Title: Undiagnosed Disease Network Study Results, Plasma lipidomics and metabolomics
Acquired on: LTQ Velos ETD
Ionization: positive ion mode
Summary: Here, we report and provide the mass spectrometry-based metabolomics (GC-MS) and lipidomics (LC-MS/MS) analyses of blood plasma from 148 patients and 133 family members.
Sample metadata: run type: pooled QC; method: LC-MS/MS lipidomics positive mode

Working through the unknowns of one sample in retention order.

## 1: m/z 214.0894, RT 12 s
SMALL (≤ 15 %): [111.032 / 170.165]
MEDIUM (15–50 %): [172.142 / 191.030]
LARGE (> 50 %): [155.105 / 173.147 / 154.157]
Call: Ion formula probably C10H16NO2S+. This scan alone may not settle the call. Some main peaks are unassigned, so the spectrum may be mixed.

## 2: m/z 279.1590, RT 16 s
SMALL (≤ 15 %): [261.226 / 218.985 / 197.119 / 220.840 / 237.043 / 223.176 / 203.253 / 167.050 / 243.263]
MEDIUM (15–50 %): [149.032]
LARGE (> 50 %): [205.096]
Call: Ion formula probably C16H23O4+. This scan alone may not settle the call. Some main peaks are unassigned, so the spectrum may be mixed.

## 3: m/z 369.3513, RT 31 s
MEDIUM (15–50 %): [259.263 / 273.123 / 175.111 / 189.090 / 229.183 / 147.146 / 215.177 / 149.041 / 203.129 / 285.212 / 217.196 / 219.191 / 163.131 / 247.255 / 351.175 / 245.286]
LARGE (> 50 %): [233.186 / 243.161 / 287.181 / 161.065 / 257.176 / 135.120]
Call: The ion is C27H45+. This scan alone may not settle the call. Some main peaks are unassigned, so the spectrum may be mixed.

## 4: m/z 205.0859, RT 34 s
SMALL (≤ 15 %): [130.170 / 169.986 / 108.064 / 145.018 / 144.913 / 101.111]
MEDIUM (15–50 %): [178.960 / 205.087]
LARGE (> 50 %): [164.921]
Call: Ion formula probably C12H13O3+. This scan alone may not settle the call.

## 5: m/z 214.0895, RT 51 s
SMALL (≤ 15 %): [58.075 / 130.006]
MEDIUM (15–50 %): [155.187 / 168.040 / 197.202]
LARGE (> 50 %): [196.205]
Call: Ion formula probably C10H16NO2S+. This scan alone may not settle the call. Some main peaks are unassigned, so the spectrum may be mixed.

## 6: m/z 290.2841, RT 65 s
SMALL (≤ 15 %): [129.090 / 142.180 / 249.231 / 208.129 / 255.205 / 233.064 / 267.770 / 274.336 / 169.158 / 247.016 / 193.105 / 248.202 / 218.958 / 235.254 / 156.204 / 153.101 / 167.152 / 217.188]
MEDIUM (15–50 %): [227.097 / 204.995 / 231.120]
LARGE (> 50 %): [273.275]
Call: The ion is C20H36N+. This scan alone may not settle the call. Some main peaks are unassigned, so the spectrum may be mixed.

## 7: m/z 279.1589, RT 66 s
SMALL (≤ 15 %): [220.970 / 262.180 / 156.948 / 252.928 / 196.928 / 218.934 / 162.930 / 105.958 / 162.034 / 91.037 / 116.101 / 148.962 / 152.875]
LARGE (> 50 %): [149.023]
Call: Likely formula C16H22O4 ([M+H]+, ion C16H23O4+). This scan alone may not settle the call. Estimated probability 0.91.
Assigned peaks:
- m/z 149.023 C8H5O3+
Ranked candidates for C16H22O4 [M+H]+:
- 0.30 Dibutyl phthalate, CCCCOC(=O)c1ccccc1C(=O)OCCCC
- 0.10 Diisobutyl phthalate, CC(C)COC(=O)c1ccccc1C(=O)OCC(C)C
- 0.07 MEHP, CCCCC(CC)COC(=O)c1ccccc1C(=O)O
- 0.05 Octyl hydrogen phthalate, CCCCCCCCOC(=O)c1ccccc1C(=O)O
- 0.48 not listed

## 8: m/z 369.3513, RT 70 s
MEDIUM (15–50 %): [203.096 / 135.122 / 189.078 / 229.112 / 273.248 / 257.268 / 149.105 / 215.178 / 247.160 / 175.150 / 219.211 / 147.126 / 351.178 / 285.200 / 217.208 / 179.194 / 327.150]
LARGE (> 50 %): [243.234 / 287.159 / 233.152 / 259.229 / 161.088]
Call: The ion is C27H45+. This scan alone may not settle the call. Some main peaks are unassigned, so the spectrum may be mixed.

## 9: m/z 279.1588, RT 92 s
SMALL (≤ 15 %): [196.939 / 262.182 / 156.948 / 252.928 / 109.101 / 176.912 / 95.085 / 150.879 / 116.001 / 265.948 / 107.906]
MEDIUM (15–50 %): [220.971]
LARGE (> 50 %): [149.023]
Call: Likely formula C16H22O4 ([M+H]+, ion C16H23O4+). Class: Benzene and substituted derivatives. Estimated probability 0.94.
Assigned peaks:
- m/z 149.023 C8H5O3+
Ranked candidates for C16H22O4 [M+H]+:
- 0.30 Dibutyl phthalate, CCCCOC(=O)c1ccccc1C(=O)OCCCC
- 0.11 Diisobutyl phthalate, CC(C)COC(=O)c1ccccc1C(=O)OCC(C)C
- 0.08 MEHP, CCCCC(CC)COC(=O)c1ccccc1C(=O)O
- 0.05 Octyl hydrogen phthalate, CCCCCCCCOC(=O)c1ccccc1C(=O)O
- 0.46 not listed

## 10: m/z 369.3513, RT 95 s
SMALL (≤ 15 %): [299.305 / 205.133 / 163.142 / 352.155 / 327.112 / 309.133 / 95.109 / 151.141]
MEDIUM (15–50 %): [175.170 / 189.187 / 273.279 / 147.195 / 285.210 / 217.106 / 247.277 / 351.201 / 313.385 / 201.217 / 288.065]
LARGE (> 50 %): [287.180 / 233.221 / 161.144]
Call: The ion is C27H45+. This scan alone may not settle the call. Some main peaks are unassigned, so the spectrum may be mixed.

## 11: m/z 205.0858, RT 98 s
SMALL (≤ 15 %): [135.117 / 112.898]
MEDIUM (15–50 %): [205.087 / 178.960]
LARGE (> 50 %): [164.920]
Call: Reads as inorganic or metal-containing ion. This scan alone may not settle the call. Estimated probability 0.78.

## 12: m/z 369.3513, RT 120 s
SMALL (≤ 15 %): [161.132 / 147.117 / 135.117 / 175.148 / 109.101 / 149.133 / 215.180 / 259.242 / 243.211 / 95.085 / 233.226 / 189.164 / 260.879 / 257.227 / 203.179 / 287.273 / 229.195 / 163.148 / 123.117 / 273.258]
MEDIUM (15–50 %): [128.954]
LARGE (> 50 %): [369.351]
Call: [M+H-H2O]+ of C27H46O; best candidate, uncertain: Cholesterol, CC(C)CCCC(C)C1CCC2C3CC=C4CC(O)CCC4(C)C3CCC12C. Estimated probability 0.59.
Assigned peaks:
- m/z 369.351 C27H45+ (precursor)
- m/z 287.273 C21H35+ (loss of C6H10)
- m/z 273.258 C20H33+ (loss of C7H12)
- m/z 259.242 C19H31+
- m/z 257.227 C19H29+
- m/z 243.211 C18H27+
- m/z 233.226 C17H29+
- m/z 229.195 C17H25+
- m/z 215.180 C16H23+
- m/z 203.179 C15H23+
- m/z 189.164 C14H21+
- m/z 175.148 C13H19+
- m/z 163.148 C12H19+
- m/z 161.132 C12H17+
- m/z 149.133 C11H17+
- m/z 147.117 C11H15+
- m/z 135.117 C10H15+
- m/z 123.117 C9H15+
- m/z 109.101 C8H13+
- m/z 95.085 C7H11+
Ranked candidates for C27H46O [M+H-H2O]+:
- 0.59 Cholesterol, CC(C)CCCC(C)C1CCC2C3CC=C4CC(O)CCC4(C)C3CCC12C
- 0.41 not listed

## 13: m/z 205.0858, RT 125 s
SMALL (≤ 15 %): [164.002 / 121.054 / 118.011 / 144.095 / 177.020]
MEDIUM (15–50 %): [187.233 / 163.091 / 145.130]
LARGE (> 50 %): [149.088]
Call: Ion formula probably C12H13O3+. This scan alone may not settle the call. Some main peaks are unassigned, so the spectrum may be mixed.

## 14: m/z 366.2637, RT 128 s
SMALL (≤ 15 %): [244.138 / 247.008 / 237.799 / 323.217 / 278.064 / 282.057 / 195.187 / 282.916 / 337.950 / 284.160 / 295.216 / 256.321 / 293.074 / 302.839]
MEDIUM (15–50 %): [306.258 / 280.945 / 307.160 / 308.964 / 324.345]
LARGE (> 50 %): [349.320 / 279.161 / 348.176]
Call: Ion formula probably C21H36NO4+. This scan alone may not settle the call. Some main peaks are unassigned, so the spectrum may be mixed.

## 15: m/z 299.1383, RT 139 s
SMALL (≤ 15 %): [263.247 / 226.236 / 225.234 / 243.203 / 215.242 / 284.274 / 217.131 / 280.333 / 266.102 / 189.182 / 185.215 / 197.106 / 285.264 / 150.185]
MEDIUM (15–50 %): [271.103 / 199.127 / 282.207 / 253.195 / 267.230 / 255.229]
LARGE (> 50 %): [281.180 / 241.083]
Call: Ion formula probably C17H19N2O3+. This scan alone may not settle the call. Some main peaks are unassigned, so the spectrum may be mixed.
